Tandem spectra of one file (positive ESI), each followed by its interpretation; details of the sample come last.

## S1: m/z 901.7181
**>15%** 621.5977 [C44H77O+]
**<15%** 599.6428, 622.5834, 883.9907, 619.6328
Annotation?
Ion formula probably C57H98NaO6+. Retention 4137 s.

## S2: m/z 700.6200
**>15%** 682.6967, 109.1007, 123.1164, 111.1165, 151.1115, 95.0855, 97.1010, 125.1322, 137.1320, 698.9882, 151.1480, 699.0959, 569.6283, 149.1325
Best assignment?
Fragments with one fitting formula: 151.1480 C11H19+, 149.1325 C11H17+, 137.1320 C10H17+, 125.1322 C9H17+, 123.1164 C9H15+, 111.1165 C8H15+, 109.1007 C8H13+, 97.1010 C7H13+, 95.0855 C7H11+. Retention 4139 s.

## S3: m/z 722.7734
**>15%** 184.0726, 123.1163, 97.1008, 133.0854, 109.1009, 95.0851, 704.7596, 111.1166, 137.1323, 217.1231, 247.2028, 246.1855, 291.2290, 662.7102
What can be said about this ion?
Fragments with one fitting formula: 137.1323 C10H17+, 123.1163 C9H15+, 111.1166 C8H15+, 109.1009 C8H13+, 97.1008 C7H13+, 95.0851 C7H11+. Retention 4156 s.

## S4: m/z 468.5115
**>15%** 356.3874 [C23H50NO+ (loss of C8H16)], 468.5123 [precursor], 338.3768 [C23H48N+ (loss of C8H18O)], 340.3925 [C23H50N+ (loss of C8H16O)]
**<15%** 412.4498 [C27H58NO+ (loss of C4H8)], 282.3145 [C19H40N+ (loss of C12H26O)], 339.3846, 272.2939 [C17H38NO+ (loss of C14H28)], 424.4858 [C29H62N+ (loss of C2H4O)]
Identity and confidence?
Ion formula probably C31H66NO+. Retention 4164 s.

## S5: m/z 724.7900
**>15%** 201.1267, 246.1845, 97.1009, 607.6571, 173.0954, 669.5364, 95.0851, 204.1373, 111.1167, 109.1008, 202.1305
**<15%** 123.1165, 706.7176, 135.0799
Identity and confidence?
Fragments with one fitting formula: 123.1165 C9H15+, 111.1167 C8H15+, 109.1008 C8H13+, 97.1009 C7H13+, 95.0851 C7H11+. Retention 4164 s.

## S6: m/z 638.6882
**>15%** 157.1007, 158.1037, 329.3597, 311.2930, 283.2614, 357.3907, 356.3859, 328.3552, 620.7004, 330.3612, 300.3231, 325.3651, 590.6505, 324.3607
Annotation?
Fragments with one fitting formula: 157.1007 C12H13+. Retention 4168 s.

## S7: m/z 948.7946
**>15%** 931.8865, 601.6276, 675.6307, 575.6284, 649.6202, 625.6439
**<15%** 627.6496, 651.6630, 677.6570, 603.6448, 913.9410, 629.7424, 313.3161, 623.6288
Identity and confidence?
Ion formula probably C61H106NO6+. Retention 4175 s.

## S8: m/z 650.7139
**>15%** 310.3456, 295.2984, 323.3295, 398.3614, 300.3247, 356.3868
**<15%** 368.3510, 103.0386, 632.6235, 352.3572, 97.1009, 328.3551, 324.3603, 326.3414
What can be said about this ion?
Candidate ion formulas, none certain: C44H92NO+ (score 0.21, explains 73%). Fragments with one fitting formula: 103.0386 C4H7O3+, 97.1009 C7H13+. Retention 4176 s.

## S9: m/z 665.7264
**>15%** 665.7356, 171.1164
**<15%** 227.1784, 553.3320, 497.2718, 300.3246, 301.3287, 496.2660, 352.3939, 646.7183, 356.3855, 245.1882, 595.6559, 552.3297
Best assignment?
Candidate ion formulas, none certain: C44H93N2O+ (score 0.11, explains 43%). Fragments with one fitting formula: 171.1164 C13H15+. Retention 4178 s.

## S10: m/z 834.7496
**>15%** 563.5962, 549.5989 [C38H77O+], 535.5728, 561.5750, 817.8540, 575.6072 [C40H79O+], 589.5956, 577.6144
**<15%** 537.6110, 547.5718, 564.3633, 816.9507, 521.5746
Annotation?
Composition C52H100NO6+; not identified further. Class: Glycerolipids. This scan alone may not settle the call. Retention 4182 s.

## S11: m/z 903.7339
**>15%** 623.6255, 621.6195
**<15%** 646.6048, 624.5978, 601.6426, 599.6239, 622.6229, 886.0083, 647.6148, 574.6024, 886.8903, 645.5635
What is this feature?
Composition C57H100NaO6+; not identified further. This scan alone may not settle the call. Retention 4182 s.

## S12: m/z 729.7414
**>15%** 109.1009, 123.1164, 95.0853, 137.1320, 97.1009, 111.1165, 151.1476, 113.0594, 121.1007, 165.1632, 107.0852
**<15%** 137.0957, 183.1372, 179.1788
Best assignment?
Candidate ion formulas, none certain: C50H97O2+ (score 0.31, explains 100%). Fragments with one fitting formula: 165.1632 C12H21+, 151.1476 C11H19+, 137.1320 C10H17+, 123.1164 C9H15+, 121.1007 C9H13+, 111.1165 C8H15+, 109.1009 C8H13+, 107.0852 C8H11+, 97.1009 C7H13+, 95.0853 C7H11+. Retention 4183 s.

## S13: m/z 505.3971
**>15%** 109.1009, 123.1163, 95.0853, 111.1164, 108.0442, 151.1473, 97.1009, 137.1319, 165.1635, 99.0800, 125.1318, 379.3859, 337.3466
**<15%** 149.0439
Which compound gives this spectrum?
Candidate ion formulas, none certain: C30H53N2O4+ (score 0.48, explains 77%). Fragments with one fitting formula: 165.1635 C12H21+, 151.1473 C11H19+, 137.1319 C10H17+, 125.1318 C9H17+, 123.1163 C9H15+, 111.1164 C8H15+, 109.1009 C8H13+, 97.1009 C7H13+, 95.0853 C7H11+. Retention 4191 s.

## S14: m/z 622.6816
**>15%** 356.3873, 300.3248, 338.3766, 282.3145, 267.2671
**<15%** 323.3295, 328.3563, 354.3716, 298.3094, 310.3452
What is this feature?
Candidate ion formulas, none certain: C42H88NO+ (score 0.74, explains 94%). If C42H88NO+: main product ions: 356.3873 C23H50NO+, 354.3716 C23H48NO+, 338.3766 C23H48N+, 328.3563 C21H46NO+, 323.3295 C22H43O+, 310.3452 C21H44N+, 300.3248 C19H42NO+, 298.3094 C19H40NO+, 282.3145 C19H40N+, 267.2671 C18H35O+. Retention 4192 s.

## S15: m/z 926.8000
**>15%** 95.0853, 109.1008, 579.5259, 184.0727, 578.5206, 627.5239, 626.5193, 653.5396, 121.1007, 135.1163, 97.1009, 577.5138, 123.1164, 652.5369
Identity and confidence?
Fragments with one fitting formula: 135.1163 C10H15+, 123.1164 C9H15+, 121.1007 C9H13+, 109.1008 C8H13+, 97.1009 C7H13+, 95.0853 C7H11+. Retention 4197 s.

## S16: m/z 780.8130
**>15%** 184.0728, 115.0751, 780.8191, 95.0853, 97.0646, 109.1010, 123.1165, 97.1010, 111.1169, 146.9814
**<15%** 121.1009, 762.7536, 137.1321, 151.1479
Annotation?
Fragments with one fitting formula: 151.1479 C11H19+, 137.1321 C10H17+, 123.1165 C9H15+, 121.1009 C9H13+, 111.1169 C8H15+, 109.1010 C8H13+, 97.1010 C7H13+, 95.0853 C7H11+. Retention 4197 s.

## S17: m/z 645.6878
**>15%** 645.6884 [precursor], 123.1164 [C9H15+], 109.1008 [C8H13+], 95.0853 [C7H11+], 97.1009 [C7H13+], 137.1320 [C10H17+], 111.1165 [C8H15+], 151.1477 [C11H19+], 165.1632 [C12H21+]
**<15%** 125.1321 [C9H17+], 99.0801 [C6H11O+], 141.1269 [C9H17O+], 179.1789 [C13H23+], 463.4850 [C32H63O+ (loss of C13H26)]
What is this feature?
Ion formula probably C45H89O+. Retention 4198 s.

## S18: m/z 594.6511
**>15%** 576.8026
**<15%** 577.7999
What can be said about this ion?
Ion formula probably C40H84NO+. Retention 4201 s.

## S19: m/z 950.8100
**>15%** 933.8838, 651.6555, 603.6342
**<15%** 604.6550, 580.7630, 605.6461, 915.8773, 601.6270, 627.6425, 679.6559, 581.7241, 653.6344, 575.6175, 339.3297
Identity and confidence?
Composition C61H108NO6+; not identified further. This scan alone may not settle the call. Much of the strong signal is not assigned to this ion. Retention 4202 s.

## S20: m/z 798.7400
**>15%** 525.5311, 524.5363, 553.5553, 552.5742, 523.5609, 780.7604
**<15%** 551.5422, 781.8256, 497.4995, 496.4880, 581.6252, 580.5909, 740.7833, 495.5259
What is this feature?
Ion formula probably C49H98NO6+. The selected precursor is its M+2 isotope peak. Retention 4208 s.

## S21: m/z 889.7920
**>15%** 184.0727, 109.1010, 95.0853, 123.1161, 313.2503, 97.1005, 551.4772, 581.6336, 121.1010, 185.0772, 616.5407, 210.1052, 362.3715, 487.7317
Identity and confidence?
Fragments with one fitting formula: 123.1161 C9H15+, 121.1010 C9H13+, 109.1010 C8H13+, 97.1005 C7H13+, 95.0853 C7H11+. Retention 4209 s.

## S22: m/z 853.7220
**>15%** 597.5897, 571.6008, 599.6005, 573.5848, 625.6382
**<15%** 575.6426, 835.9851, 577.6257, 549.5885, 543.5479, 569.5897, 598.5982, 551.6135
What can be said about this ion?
Composition C53H98NaO6+; not identified further. This scan alone may not settle the call. Retention 4211 s.

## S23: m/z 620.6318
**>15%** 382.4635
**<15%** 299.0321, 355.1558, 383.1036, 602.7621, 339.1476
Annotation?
Composition C41H82NO2+; not identified further. This scan alone may not settle the call. Retention 4217 s.

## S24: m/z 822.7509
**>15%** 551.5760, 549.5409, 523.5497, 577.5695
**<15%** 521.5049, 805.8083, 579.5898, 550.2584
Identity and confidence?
Likely formula C51H96O6 ([M+NH4]+, ion C51H100NO6+). Retention 4219 s.

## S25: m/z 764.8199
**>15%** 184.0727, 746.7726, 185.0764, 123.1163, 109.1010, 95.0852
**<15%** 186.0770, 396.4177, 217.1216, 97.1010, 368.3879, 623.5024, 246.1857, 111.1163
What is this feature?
Fragments with one fitting formula: 123.1163 C9H15+, 111.1163 C8H15+, 109.1010 C8H13+, 97.1010 C7H13+, 95.0852 C7H11+. Retention 4219 s.

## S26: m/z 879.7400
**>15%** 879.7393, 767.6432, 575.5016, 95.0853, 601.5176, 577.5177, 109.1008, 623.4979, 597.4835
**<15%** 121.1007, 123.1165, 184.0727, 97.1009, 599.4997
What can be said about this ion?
Fragments with one fitting formula: 123.1165 C9H15+, 121.1007 C9H13+, 109.1008 C8H13+, 97.1009 C7H13+, 95.0853 C7H11+. Retention 4221 s.

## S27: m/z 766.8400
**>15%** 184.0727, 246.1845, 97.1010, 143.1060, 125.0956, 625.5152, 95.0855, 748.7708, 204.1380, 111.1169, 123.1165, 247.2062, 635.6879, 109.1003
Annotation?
Fragments with one fitting formula: 123.1165 C9H15+, 111.1169 C8H15+, 109.1003 C8H13+, 97.1010 C7H13+, 95.0855 C7H11+. Retention 4224 s.

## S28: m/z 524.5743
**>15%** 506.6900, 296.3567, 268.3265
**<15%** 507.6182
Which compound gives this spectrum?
Reads as inorganic or metal-containing ion. Retention 4226 s.

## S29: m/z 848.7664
**>15%** 577.5747, 575.5736 [C39H75O2+], 549.5687, 551.5732 [C37H75O2+], 831.8461, 579.6073 [C39H79O2+]
**<15%** 547.5173, 603.5808, 605.6180 [C41H81O2+], 830.9611, 521.5364, 550.2216, 578.3334, 576.6269
What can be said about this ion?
Composition C53H102NO6+; not identified further. Class: Glycerolipids. This scan alone may not settle the call. Retention 4228 s.

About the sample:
Organism: Homo sapiens
Instrument: LTQ Orbitrap Velos
Sample metadata: method: lipidomics LC-MS/MS, HSST3 column, positive mode; time: 36 h; treatment: mock infection (control); material: primary lung fibroblasts
Title: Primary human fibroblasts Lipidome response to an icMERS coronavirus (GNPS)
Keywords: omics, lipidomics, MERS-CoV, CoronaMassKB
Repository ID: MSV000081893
